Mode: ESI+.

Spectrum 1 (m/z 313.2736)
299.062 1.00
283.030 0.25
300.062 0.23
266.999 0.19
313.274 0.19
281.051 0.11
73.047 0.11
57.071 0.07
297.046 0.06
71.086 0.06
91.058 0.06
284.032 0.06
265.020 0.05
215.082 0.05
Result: By mass alone: 71.086 C5H11+, 57.071 C4H9+. The spectrum may be mixed. RT 7.6 min. Energy setting: 40.

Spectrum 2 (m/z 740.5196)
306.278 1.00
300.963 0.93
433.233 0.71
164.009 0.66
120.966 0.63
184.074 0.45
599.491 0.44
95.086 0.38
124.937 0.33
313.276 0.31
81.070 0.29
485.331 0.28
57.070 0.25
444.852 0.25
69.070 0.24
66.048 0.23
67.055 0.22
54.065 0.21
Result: Ion C39H76NNaO8P+, likely [M+Na]+ of C39H76NO8P; structure open. Class: Glycerophospholipids. The spectrum may be mixed. RT 7.7 min. Energy setting: 40.
Assigned peaks: 57.070 C4H9+ | 67.055 C5H7+ | 69.070 C5H9+ | 81.070 C6H9+ | 95.086 C7H11+ | 164.009 C2H8NNaO4P+ | 313.276 C19H37O3+ | 433.233 C19H39NaO7P+

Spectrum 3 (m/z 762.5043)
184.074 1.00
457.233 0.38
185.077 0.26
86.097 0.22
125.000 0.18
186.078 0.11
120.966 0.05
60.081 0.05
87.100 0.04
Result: Best ion formula, uncertain: C41H74NNaO8P+. The spectrum may be mixed. RT 7.7 min. Energy setting: 40.
Assigned peaks: 60.081 C3H10N+ | 86.097 C5H12N+ | 457.233 C21H39NaO7P+

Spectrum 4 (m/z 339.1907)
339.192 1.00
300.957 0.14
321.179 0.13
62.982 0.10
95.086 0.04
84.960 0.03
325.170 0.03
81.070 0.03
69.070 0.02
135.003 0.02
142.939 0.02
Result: By mass alone: 95.086 C7H11+, 81.070 C6H9+, 69.070 C5H9+. The spectrum may be mixed. RT 7.7 min. Energy setting: 40.

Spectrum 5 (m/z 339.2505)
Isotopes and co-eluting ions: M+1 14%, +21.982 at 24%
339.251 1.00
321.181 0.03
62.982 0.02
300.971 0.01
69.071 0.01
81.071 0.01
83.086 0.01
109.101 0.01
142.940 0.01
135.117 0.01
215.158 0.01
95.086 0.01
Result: Best ion formula, uncertain: C18H36NaO4+. RT 7.7 min. Energy setting: 40.

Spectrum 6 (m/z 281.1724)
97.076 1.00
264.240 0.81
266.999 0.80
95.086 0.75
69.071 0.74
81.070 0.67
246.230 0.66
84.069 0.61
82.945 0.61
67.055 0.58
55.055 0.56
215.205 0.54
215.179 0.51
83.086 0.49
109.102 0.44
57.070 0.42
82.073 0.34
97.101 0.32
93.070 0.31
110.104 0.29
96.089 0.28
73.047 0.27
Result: Ion C14H26NaO4+, likely [M+Na]+ of C14H26O4; structure open. The spectrum may be mixed. RT 7.7 min. Energy setting: 40.

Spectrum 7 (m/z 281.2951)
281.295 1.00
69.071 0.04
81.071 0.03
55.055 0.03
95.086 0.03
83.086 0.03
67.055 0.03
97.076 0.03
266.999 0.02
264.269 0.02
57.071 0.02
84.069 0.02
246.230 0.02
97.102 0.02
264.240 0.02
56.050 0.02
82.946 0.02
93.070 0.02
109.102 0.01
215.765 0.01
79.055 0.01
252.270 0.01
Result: Best ion formula, uncertain: C18H37N2+. Another ion of the same compound would help confirm this. The spectrum may be mixed. RT 7.7 min. Energy setting: 40.
Assigned peaks: 55.055 C4H7+ | 56.050 C3H6N+ | 57.071 C4H9+ | 67.055 C5H7+ | 69.071 C5H9+ | 79.055 C6H7+ | 81.071 C6H9+ | 83.086 C6H11+ | 93.070 C7H9+ | 95.086 C7H11+ | 97.076 C5H9N2+ | 97.102 C7H13+ | 109.102 C8H13+ | 252.270 C17H34N+ (loss of CH3N) | 264.269 C18H34N+ (loss of NH3) | 281.295 C18H37N2+ (precursor)

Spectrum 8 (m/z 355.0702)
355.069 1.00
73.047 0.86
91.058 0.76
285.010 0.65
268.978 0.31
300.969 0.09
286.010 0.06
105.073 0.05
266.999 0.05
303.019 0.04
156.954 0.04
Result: Likely siloxane background ion. RT 7.7 min. Energy setting: 40.

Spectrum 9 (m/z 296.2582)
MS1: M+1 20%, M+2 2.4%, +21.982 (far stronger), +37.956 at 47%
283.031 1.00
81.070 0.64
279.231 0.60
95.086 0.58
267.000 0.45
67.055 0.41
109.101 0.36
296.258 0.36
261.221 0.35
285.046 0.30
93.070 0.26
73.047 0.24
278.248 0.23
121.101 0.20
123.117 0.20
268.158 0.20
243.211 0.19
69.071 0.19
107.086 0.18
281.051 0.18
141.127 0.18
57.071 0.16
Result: The ion is C18H34NO2+. RT 7.7 min. Energy setting: 40.
Assigned peaks: 57.071 C4H9+ | 67.055 C5H7+ | 69.071 C5H9+ | 81.070 C6H9+ | 93.070 C7H9+ | 95.086 C7H11+ | 107.086 C8H11+ | 109.101 C8H13+ | 121.101 C9H13+ | 123.117 C9H15+ | 141.127 C9H17O+ | 243.211 C18H27+ (loss of 2 H2O + NH3) | 261.221 C18H29O+ (loss of H2O + NH3) | 278.248 C18H32NO+ (loss of H2O) | 279.231 C18H31O2+ (loss of NH3) | 296.258 C18H34NO2+ (precursor)

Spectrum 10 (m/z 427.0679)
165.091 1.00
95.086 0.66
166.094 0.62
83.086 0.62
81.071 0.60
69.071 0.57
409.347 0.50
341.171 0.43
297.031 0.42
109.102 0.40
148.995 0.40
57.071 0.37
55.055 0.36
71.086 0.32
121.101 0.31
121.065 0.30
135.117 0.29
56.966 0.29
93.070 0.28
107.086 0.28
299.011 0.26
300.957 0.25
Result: By mass alone: 135.117 C10H15+, 121.101 C9H13+, 109.102 C8H13+, 107.086 C8H11+, 95.086 C7H11+, 93.070 C7H9+, 83.086 C6H11+, 81.071 C6H9+, 71.086 C5H11+, 69.071 C5H9+, 57.071 C4H9+, 55.055 C4H7+. The spectrum may be mixed. RT 7.7 min. Energy setting: 40.

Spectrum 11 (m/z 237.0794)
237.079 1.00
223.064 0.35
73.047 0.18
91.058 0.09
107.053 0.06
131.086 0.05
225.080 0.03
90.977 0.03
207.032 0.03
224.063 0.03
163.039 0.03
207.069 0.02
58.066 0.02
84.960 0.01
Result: Likely siloxane background ion. RT 7.7 min. Energy setting: 40.

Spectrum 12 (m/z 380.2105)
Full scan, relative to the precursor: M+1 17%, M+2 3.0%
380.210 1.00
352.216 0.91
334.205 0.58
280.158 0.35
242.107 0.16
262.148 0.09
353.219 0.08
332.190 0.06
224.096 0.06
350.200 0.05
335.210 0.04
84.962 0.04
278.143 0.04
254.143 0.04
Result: Neutral losses: CO to 352.216, CH2O2 to 334.205. Ranked ion formulas (unconfirmed): C17H34NO6S+ (77% of fragment height). The first would be C17H33NO6S as [M+H]+. If C17H34NO6S+: main product ions: 352.216 C16H34NO5S+, 350.200 C16H32NO5S+, 334.205 C16H32NO4S+, 332.190 C16H30NO4S+, 280.158 C12H26NO4S+, 278.143 C12H24NO4S+, 262.148 C12H24NO3S+, 254.143 C10H24NO4S+, 242.107 C8H20NO5S+, 224.096 C8H18NO4S+. RT 7.7 min. Energy setting: 40.

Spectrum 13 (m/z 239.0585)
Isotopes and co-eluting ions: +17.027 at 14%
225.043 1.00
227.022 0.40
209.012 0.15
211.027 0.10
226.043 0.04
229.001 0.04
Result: Likely siloxane background ion. RT 7.7 min. Energy setting: 40.

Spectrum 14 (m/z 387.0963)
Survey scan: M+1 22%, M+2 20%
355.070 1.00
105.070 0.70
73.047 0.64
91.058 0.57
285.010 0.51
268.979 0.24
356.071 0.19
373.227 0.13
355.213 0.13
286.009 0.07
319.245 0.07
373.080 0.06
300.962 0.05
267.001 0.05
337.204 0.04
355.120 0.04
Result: Likely siloxane background ion. RT 7.7 min. Energy setting: 40.

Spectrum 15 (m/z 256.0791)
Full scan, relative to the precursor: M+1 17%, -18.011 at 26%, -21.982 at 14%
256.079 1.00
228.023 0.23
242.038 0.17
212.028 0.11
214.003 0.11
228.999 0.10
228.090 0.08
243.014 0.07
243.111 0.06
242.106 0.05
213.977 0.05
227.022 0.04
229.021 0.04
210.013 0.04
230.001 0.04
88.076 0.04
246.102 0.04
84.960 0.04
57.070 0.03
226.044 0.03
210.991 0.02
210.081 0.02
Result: By mass alone: 88.076 C4H10NO+, 57.070 C4H9+. RT 7.7 min. Energy setting: 40.

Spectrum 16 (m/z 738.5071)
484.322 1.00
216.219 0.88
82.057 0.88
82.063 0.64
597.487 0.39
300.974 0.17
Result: Ion C41H73NO8P+, likely [M+H]+ of C41H72NO8P; structure open. The spectrum may be mixed. RT 7.7 min. Energy setting: 40.

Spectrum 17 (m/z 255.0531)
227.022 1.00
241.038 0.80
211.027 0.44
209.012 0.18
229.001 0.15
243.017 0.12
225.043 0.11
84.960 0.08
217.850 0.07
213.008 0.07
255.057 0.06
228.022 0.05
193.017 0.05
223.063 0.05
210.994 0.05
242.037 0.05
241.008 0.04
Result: Neutral losses: C2H4 to 227.022. Ranked ion formulas (unconfirmed): C11H12ClN2O3+ (55% of fragment height); C8H15O7S+ (51% of fragment height); C10H12N2O4P+ (55% of fragment height). The spectrum may be mixed. RT 7.7 min. Energy setting: 40.

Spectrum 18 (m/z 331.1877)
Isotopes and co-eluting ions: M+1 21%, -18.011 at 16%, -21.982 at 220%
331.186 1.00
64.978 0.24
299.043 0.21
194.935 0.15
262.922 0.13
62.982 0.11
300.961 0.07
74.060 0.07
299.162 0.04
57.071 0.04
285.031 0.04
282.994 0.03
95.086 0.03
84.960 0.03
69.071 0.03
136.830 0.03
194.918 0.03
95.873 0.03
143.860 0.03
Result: Neutral losses: CH4O to 299.162. By mass alone: 95.086 C7H11+, 74.060 C3H8NO+, 69.071 C5H9+, 57.071 C4H9+. RT 7.7 min. Energy setting: 40.

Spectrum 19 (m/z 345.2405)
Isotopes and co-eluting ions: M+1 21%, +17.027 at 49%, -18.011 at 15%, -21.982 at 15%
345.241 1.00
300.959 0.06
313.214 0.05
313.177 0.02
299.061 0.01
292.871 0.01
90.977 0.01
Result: Best ion formula, uncertain: C20H34NaO3+. Another ion of the same compound would help confirm this. RT 7.7 min. Energy setting: 40.

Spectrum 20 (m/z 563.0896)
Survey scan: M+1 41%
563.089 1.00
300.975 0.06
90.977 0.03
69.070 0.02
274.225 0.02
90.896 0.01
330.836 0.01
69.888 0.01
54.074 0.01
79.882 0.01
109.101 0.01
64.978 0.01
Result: Likely inorganic or metal-containing ion. RT 7.7 min. Energy setting: 40.

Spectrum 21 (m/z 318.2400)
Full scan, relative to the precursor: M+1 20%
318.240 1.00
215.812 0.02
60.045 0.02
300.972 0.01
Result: The ion is C18H33NNaO2+. Another ion of the same compound would help confirm this. RT 7.7 min. Energy setting: 40.

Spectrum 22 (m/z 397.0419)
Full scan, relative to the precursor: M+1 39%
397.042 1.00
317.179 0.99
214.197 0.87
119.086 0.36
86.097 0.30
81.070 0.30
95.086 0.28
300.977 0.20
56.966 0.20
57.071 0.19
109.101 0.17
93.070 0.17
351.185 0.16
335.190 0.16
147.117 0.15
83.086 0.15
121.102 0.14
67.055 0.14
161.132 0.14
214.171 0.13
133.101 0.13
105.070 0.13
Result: By mass alone: 147.117 C11H15+, 133.101 C10H13+, 121.102 C9H13+, 119.086 C9H11+, 109.101 C8H13+, 105.070 C8H9+, 95.086 C7H11+, 93.070 C7H9+, 86.097 C5H12N+, 83.086 C6H11+, 81.070 C6H9+, 67.055 C5H7+, 57.071 C4H9+. Possible markers: 86.097 (leucine or isoleucine immonium). RT 7.7 min. Energy setting: 40.

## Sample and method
Sample origin: Triticum aestivum
Mass spectrometer: Thermo Q Exactive HF-X Orbitrap
Strain: Zhengmai 7698
Extract: 80% methanol
Method: positive polarity, C18
Material: grain
Sample metadata: chromatography: Reversed phase; Thermo Hypersil GOLD C18 (100 x 2.1mm, 1.9um); sample source: wheat grains
Data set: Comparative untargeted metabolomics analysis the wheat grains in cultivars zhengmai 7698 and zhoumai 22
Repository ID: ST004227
